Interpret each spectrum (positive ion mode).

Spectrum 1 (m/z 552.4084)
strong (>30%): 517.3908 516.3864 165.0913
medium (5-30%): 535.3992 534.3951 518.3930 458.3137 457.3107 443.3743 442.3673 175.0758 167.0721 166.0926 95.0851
Precursor loses 2 H2O to 516.3864. By mass alone: 95.0851 C7H11+. RT = 6.6 min

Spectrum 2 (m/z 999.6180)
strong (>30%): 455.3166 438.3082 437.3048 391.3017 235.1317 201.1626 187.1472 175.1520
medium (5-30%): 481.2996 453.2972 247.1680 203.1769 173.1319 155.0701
Unknown. RT = 6.8 min

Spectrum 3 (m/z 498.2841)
strong (>30%): 313.2729 [C19H37O3+]
medium (5-30%): 326.2684 [C19H36NO3+] 325.2752 [C20H37O3+] 314.2777 203.1813 173.0202 165.0864 155.0118 135.1160 123.1187 98.9858
weak (<5%): 337.2668 335.2563 109.0991
Probably LPS 16:0, C22H44NO9P, as [M+H]+. A better scan would help confirm this. RT = 6.7 min

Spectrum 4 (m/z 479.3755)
strong (>30%): 205.1213 165.0906 [C10H13O2+]
medium (5-30%): 443.3503 [C29H47O3+] 251.0310 206.1263 203.1055 191.1070 [C12H15O2+] 189.1300 177.0884 176.9949 166.0917 149.1296 149.0951 109.1056
C29H51O5+; most likely C29H50O5 as [M+H]+. No structure assigned. A better scan would help confirm this. RT = 6.7 min.
Chance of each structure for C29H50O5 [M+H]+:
- Cc1c(C)c2c(c(C)c1O)CCC(C)(CCCC(C)CCCC(C)(O)CCC(O)C(C)(C)O)O2 (0.15)
- Cc1c(C)c2c(c(C)c1O)CCC(C)(CCCC(CO)CCCC(CO)CCCC(C)CO)O2 (0.06)
- CCC(O)C(O)CCC(C)(O)CCCC(C)CCCC1(C)CCc2c(C)c(O)c(C)c(C)c2O1 (0.03)
- none of these (0.76)

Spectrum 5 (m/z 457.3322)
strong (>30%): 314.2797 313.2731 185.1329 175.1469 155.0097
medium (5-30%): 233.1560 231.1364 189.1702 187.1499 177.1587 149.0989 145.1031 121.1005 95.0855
By mass alone: 121.1005 C9H13+, 95.0855 C7H11+. RT = 6.8 min

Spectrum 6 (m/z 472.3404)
strong (>30%): 472.3397 [C27H47NNaO4+ (precursor)] 413.3253 412.3216 394.3043 365.2839 337.2730 255.2111 [C19H27+] 107.0809
medium (5-30%): 454.3349 338.2775 189.1284 [C13H17O+] 161.1346 145.0988 135.1145
Best ion formula, uncertain: C27H47NNaO4+. Likely class: Steroids and steroid derivatives. RT = 6.7 min

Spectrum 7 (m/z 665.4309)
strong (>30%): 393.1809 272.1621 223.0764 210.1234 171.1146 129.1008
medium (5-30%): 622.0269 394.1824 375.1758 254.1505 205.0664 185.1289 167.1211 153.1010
Not annotated. RT = 6.7 min

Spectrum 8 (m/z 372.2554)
strong (>30%): 149.0588 123.0436 [C7H7O2+]
medium (5-30%): 372.2507 [C23H34NO3+ (precursor)] 189.0900 175.0770 173.0597 [C11H9O2+] 161.0594 [C10H9O2+] 147.0818 145.0634 137.0242 [C7H5O3+] 131.0476 117.0675 103.0550 [C8H7+] 95.0851 [C7H11+]
Best ion formula, uncertain: C23H34NO3+. A better scan would help confirm this. RT = 6.6 min

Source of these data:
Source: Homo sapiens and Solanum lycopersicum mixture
Mass spectrometer: maXis
This injection: extract: 70/30 methanol/water, SPE Oasis HLB; serum percent: 0; material: mixture of human serum (NIST SRM 1950), human fecal extracts and tomato seedling extract
Title: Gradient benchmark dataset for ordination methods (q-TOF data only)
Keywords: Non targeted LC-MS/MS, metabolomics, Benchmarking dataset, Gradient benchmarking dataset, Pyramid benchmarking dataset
